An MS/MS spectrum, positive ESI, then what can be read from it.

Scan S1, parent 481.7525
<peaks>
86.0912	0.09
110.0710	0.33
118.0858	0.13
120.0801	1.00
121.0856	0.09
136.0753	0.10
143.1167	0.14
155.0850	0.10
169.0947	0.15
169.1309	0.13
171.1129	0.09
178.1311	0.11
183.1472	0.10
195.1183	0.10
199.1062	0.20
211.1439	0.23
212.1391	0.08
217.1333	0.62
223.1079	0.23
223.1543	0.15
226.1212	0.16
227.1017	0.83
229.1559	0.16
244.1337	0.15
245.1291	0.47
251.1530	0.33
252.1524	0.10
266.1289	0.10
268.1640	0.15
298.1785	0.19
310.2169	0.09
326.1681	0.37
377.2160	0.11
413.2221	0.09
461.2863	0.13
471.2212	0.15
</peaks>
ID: Low-mass fragments fit 155.0850 C12H11+, 120.0801 C8H10N+, 118.0858 C5H12NO2+. Possible markers: 120.0801 (phenylalanine immonium). Formula: undetermined. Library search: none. Eluted at 303 s.

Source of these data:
Organism or sample type: Staphylococcus aureus
Instrument: impact
Time: 2.5 h
Strain: LAC
Method: positive polarity, MS2
Medium: CA-MHB
Study: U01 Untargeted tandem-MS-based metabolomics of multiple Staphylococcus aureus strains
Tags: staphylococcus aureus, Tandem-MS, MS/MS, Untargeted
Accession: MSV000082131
